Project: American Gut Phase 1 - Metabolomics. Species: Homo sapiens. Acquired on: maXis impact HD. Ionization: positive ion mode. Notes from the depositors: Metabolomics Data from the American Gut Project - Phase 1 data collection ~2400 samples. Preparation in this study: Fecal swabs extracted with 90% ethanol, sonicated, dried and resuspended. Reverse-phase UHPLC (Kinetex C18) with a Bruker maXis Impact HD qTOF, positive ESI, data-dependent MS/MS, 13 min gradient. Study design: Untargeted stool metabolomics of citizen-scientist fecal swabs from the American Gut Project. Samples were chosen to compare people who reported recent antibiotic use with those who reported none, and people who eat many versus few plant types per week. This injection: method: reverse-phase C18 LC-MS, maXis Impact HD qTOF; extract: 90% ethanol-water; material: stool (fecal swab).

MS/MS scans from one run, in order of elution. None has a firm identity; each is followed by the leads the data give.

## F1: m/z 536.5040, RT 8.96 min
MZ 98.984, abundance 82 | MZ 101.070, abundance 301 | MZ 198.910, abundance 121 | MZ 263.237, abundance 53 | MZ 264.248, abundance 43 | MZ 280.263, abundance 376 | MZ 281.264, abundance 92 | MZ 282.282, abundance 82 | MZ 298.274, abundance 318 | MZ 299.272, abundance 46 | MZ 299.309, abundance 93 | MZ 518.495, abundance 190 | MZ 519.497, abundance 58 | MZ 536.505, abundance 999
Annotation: Ion formula C34H66NO3+; adduct and structure open. A better scan would help confirm this.

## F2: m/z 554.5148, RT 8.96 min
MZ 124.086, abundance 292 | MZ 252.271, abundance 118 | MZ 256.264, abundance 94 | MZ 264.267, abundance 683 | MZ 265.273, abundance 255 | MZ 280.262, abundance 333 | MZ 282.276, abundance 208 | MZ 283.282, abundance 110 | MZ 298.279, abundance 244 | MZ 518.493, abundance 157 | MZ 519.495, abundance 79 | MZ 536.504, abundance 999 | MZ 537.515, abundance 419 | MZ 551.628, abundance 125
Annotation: Ion C34H68NO4+, likely [M+H]+ of C34H67NO4; structure open. A better scan would help confirm this. Estimated probability 0.89.
Peak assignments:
m/z 256.264 C16H34NO+
m/z 264.267 C18H34N+
m/z 280.262 C18H34NO+
m/z 518.493 C34H64NO2+ loss of 2 H2O
m/z 536.504 C34H66NO3+ loss of H2O

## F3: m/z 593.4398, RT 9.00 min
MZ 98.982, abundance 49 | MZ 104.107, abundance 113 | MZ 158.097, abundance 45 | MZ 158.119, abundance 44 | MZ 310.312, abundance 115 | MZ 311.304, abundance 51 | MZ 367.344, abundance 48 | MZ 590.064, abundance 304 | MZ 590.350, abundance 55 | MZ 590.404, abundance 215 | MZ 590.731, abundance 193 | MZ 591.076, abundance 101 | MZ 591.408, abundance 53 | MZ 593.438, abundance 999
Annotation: Best ion formula, uncertain: C30H61N2O9+. A better scan would help confirm this.

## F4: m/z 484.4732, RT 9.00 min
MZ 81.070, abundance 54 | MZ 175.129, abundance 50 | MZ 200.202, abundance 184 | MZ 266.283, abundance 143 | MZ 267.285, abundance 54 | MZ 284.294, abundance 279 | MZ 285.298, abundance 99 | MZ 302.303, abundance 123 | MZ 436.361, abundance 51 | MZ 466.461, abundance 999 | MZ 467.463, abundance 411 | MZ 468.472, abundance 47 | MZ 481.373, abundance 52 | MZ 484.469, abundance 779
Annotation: Ion C30H62NO3+, likely [M+H]+ of C30H61NO3; structure open. A better scan would help confirm this. Estimated probability 0.85.
Peak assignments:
m/z 81.070 C6H9+
m/z 266.283 C18H36N+
m/z 284.294 C18H38NO+
m/z 302.303 C18H40NO2+
m/z 466.461 C30H60NO2+ loss of H2O
m/z 484.469 C30H62NO3+ (precursor)

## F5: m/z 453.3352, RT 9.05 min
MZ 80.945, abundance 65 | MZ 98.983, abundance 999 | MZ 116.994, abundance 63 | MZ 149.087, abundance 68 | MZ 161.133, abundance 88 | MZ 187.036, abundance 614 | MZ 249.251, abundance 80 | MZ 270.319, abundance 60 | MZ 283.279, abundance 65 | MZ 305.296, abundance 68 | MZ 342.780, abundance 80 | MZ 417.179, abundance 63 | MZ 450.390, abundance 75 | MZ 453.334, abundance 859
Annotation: Best ion formula, uncertain: C30H45O3+. A better scan would help confirm this. Much of the strong signal is not assigned to this ion.

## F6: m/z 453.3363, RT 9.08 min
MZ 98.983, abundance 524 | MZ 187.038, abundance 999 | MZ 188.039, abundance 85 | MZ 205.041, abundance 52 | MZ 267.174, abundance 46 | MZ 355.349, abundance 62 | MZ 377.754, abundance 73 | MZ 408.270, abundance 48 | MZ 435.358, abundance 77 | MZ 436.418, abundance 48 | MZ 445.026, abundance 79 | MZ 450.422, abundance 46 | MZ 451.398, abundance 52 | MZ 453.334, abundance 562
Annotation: Best ion formula, uncertain: C30H45O3+. A better scan would help confirm this. Estimated probability 0.85.
Peak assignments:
m/z 187.038 C11H7O3+
m/z 267.174 C19H23O+
m/z 453.334 C30H45O3+ (precursor)

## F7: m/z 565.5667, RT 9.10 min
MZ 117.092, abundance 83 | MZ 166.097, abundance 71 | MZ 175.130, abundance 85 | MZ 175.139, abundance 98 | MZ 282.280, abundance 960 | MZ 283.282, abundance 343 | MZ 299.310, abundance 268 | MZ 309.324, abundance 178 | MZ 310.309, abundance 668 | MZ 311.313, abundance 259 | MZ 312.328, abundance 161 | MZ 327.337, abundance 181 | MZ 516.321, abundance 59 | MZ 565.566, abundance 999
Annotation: Best ion formula, uncertain: C36H73N2O2+.

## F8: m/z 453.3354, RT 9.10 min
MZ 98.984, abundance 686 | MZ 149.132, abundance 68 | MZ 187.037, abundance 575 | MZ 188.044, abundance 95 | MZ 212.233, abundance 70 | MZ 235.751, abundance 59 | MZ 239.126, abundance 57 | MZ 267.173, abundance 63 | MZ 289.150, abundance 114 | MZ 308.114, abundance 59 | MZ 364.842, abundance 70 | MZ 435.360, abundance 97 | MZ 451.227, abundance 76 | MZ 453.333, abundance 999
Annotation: Best ion formula, uncertain: C30H45O3+. A better scan would help confirm this. Much of the strong signal is not assigned to this ion.

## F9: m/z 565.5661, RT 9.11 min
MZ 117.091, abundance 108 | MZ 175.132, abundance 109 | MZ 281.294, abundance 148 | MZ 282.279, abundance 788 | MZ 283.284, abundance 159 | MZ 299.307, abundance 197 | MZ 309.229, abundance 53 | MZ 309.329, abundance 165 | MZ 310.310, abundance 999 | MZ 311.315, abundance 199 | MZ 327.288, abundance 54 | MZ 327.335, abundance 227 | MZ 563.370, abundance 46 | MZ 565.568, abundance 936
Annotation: Likely N-[2-(hexadecanoylamino)ethyl]octadecanamide, CCCCCCCCCCCCCCCCCC(=O)NCCNC(=O)CCCCCCCCCCCCCCC or a close isomer (C36H72N2O2, [M+H]+). Estimated probability 0.71.
Chance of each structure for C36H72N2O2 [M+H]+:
N-[2-(hexadecanoylamino)ethyl]octadecanamide, CCCCCCCCCCCCCCCCCC(=O)NCCNC(=O)CCCCCCCCCCCCCCC: 0.71
other: 0.29
Peak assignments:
m/z 117.091 C6H13O2+
m/z 281.294 C18H37N2+
m/z 282.279 C18H36NO+
m/z 310.310 C20H40NO+
m/z 327.335 C20H43N2O+
m/z 565.568 C36H73N2O2+ (precursor)

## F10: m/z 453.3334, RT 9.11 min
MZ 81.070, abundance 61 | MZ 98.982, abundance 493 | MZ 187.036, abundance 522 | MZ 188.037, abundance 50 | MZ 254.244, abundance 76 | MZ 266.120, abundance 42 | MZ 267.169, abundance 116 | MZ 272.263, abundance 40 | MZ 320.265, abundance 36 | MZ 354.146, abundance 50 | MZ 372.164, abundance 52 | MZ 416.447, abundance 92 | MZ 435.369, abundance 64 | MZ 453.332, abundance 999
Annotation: Best ion formula, uncertain: C30H45O3+. A better scan would help confirm this. Much of the strong signal is not assigned to this ion.

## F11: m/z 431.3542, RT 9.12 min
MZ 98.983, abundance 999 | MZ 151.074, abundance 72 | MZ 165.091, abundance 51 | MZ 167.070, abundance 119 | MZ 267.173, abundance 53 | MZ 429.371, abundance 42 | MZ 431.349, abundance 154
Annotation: Best ion formula, uncertain: C28H47O3+. A better scan would help confirm this. Much of the strong signal is not assigned to this ion.

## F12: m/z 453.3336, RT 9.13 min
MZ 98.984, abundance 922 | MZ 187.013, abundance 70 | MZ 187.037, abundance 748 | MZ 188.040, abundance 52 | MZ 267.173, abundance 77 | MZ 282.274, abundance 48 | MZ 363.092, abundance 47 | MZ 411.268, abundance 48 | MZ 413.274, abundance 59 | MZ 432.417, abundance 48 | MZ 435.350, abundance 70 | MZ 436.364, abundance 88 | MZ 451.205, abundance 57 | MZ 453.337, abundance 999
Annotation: Best ion formula, uncertain: C30H45O3+. A better scan would help confirm this. Much of the strong signal is not assigned to this ion.

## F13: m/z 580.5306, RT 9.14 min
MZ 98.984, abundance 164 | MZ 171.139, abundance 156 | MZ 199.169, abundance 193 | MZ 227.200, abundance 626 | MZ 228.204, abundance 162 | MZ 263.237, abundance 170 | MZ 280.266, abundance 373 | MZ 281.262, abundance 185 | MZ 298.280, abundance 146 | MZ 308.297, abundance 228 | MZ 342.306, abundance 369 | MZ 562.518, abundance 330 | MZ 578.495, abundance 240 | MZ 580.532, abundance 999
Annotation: A weak lead: Cer 36:2;O3, C36H69NO4, [M+H]+.

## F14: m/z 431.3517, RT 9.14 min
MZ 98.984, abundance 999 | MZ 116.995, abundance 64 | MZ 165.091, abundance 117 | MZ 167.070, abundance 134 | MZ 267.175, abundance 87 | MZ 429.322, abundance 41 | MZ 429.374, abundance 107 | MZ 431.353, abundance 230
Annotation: Best ion formula, uncertain: C28H47O3+. A better scan would help confirm this. Much of the strong signal is not assigned to this ion.

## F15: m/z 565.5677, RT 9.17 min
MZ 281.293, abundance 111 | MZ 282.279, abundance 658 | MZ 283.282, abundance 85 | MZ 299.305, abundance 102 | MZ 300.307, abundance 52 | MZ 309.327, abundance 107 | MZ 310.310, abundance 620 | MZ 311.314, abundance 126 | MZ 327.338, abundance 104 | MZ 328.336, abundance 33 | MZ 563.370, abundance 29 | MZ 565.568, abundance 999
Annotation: Likely N-[2-(hexadecanoylamino)ethyl]octadecanamide, CCCCCCCCCCCCCCCCCC(=O)NCCNC(=O)CCCCCCCCCCCCCCC or a close isomer (C36H72N2O2, [M+H]+). Class: Fatty Acyls. A better scan would help confirm this. Estimated probability 0.74.
Chance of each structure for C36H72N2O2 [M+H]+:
N-[2-(hexadecanoylamino)ethyl]octadecanamide, CCCCCCCCCCCCCCCCCC(=O)NCCNC(=O)CCCCCCCCCCCCCCC: 0.74
other: 0.26
Peak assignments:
m/z 281.293 C18H37N2+
m/z 282.279 C18H36NO+
m/z 299.305 C18H39N2O+
m/z 310.310 C20H40NO+
m/z 565.568 C36H73N2O2+ (precursor)

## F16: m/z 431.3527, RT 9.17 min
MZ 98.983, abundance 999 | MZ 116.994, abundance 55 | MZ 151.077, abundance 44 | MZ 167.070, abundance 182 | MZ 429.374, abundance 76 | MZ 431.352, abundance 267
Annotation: Best ion formula, uncertain: C28H47O3+. A better scan would help confirm this. Much of the strong signal is not assigned to this ion.

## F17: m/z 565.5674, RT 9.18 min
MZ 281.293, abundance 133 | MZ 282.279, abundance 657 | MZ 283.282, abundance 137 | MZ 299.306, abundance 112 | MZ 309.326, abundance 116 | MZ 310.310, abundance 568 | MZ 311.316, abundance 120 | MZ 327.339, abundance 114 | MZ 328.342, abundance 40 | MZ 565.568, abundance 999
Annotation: Likely N-[2-(hexadecanoylamino)ethyl]octadecanamide, CCCCCCCCCCCCCCCCCC(=O)NCCNC(=O)CCCCCCCCCCCCCCC or a close isomer (C36H72N2O2, [M+H]+). Class: Fatty Acyls. Estimated probability 0.73.
Chance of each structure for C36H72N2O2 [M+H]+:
N-[2-(hexadecanoylamino)ethyl]octadecanamide, CCCCCCCCCCCCCCCCCC(=O)NCCNC(=O)CCCCCCCCCCCCCCC: 0.73
other: 0.27
Peak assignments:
m/z 281.293 C18H37N2+
m/z 282.279 C18H36NO+
m/z 299.306 C18H39N2O+
m/z 309.326 C20H41N2+
m/z 310.310 C20H40NO+
m/z 565.568 C36H73N2O2+ (precursor)

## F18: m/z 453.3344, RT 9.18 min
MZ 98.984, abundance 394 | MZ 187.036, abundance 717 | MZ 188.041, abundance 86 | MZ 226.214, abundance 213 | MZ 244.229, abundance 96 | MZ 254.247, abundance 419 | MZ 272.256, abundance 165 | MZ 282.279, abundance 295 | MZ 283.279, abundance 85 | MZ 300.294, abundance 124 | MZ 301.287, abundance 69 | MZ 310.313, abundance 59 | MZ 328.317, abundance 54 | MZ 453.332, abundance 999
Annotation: Best ion formula, uncertain: C30H45O3+. A better scan would help confirm this. Much of the strong signal is not assigned to this ion.

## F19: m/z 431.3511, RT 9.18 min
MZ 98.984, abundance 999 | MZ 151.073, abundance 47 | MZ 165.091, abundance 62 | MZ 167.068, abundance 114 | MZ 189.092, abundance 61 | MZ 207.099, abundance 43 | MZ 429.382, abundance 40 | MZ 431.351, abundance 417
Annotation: Best ion formula, uncertain: C28H47O3+. A better scan would help confirm this. Much of the strong signal is not assigned to this ion.

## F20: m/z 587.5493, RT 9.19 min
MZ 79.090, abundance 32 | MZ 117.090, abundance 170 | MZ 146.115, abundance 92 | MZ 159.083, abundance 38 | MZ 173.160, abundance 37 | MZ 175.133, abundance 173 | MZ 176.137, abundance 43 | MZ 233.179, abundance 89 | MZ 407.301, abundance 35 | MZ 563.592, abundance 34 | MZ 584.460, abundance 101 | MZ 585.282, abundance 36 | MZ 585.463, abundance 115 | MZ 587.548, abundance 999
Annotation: Best ion formula, uncertain: C36H72N2NaO2+. Another ion of the same compound would help confirm this.

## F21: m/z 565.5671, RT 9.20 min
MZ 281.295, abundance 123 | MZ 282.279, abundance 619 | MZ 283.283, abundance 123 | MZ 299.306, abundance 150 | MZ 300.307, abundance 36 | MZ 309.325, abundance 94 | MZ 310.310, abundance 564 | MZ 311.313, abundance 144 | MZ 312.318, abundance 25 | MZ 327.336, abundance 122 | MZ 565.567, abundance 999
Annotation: Likely N-[2-(hexadecanoylamino)ethyl]octadecanamide, CCCCCCCCCCCCCCCCCC(=O)NCCNC(=O)CCCCCCCCCCCCCCC or a close isomer (C36H72N2O2, [M+H]+). Class: Fatty Acyls. Estimated probability 0.73.
Chance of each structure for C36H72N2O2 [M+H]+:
N-[2-(hexadecanoylamino)ethyl]octadecanamide, CCCCCCCCCCCCCCCCCC(=O)NCCNC(=O)CCCCCCCCCCCCCCC: 0.73
other: 0.27
Peak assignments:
m/z 281.295 C18H37N2+
m/z 282.279 C18H36NO+
m/z 299.306 C18H39N2O+
m/z 309.325 C20H41N2+
m/z 310.310 C20H40NO+
m/z 327.336 C20H43N2O+
m/z 565.567 C36H73N2O2+ (precursor)

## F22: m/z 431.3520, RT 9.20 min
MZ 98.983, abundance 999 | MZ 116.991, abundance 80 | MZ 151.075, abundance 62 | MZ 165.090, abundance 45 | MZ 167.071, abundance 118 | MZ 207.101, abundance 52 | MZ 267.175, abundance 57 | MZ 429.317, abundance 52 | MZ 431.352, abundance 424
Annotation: Best ion formula, uncertain: C28H47O3+. A better scan would help confirm this. Much of the strong signal is not assigned to this ion.

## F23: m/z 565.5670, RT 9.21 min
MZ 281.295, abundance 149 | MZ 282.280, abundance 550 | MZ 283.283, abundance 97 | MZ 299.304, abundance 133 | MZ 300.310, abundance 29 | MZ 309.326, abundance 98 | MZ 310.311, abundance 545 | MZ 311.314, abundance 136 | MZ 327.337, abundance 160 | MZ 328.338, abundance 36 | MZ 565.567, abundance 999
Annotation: Likely N-[2-(hexadecanoylamino)ethyl]octadecanamide, CCCCCCCCCCCCCCCCCC(=O)NCCNC(=O)CCCCCCCCCCCCCCC or a close isomer (C36H72N2O2, [M+H]+). Estimated probability 0.73.
Chance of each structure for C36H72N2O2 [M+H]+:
N-[2-(hexadecanoylamino)ethyl]octadecanamide, CCCCCCCCCCCCCCCCCC(=O)NCCNC(=O)CCCCCCCCCCCCCCC: 0.73
other: 0.27
Peak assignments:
m/z 281.295 C18H37N2+
m/z 282.280 C18H36NO+
m/z 299.304 C18H39N2O+
m/z 309.326 C20H41N2+
m/z 310.311 C20H40NO+
m/z 327.337 C20H43N2O+
m/z 565.567 C36H73N2O2+ (precursor)

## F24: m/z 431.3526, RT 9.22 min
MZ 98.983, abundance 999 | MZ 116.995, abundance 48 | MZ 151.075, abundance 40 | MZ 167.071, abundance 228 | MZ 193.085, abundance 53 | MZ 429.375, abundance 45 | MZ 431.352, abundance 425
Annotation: Best ion formula, uncertain: C28H47O3+. A better scan would help confirm this. Much of the strong signal is not assigned to this ion.

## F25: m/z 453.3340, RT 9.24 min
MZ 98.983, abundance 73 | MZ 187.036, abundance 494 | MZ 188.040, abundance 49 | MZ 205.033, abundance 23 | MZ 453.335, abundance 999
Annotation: Ion formula C30H45O3+; adduct and structure open. A better scan would help confirm this.

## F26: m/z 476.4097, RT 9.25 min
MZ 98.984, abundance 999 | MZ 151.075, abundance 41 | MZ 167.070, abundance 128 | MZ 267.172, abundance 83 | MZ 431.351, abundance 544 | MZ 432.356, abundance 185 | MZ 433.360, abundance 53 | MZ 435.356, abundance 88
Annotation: Best ion formula, uncertain: C30H54NO3+. A better scan would help confirm this. Much of the strong signal is not assigned to this ion.

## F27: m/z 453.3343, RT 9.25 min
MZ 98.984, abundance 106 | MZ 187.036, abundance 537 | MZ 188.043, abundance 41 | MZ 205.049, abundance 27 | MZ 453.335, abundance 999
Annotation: Best ion formula, uncertain: C28H46NaO3+. Estimated probability 0.58.
Chance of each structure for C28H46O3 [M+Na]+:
Cc1c(O)cc2c(c1C=O)OC(C)(CCCC(C)CCCC(C)CCCC(C)C)CC2: 0.11
Cc1cc(O)c(C=O)c2c1OC(C)(CCCC(C)CCCC(C)CCCC(C)C)CC2: 0.10
CC(=O)c1c(O)ccc2c1OC(C)(CCCC(C)CCCC(C)CCCC(C)C)CC2: 0.06
CC(=O)c1cc2c(cc1O)OC(C)(CCCC(C)CCCC(C)CCCC(C)C)CC2: 0.04
other: 0.69
Peak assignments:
m/z 187.036 C9H8NaO3+
m/z 453.335 C28H46NaO3+ (precursor)

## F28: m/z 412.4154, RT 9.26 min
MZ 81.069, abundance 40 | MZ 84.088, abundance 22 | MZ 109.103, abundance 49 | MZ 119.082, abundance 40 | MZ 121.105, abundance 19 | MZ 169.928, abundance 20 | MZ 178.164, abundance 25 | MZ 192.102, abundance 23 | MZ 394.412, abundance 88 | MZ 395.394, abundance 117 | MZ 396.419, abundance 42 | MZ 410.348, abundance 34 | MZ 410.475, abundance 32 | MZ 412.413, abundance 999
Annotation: Best ion formula, uncertain: C26H54NO2+.

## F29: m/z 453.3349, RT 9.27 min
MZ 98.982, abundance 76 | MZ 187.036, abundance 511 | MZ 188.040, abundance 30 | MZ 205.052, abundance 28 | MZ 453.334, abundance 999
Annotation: Ion formula C30H45O3+; adduct and structure open. A better scan would help confirm this.
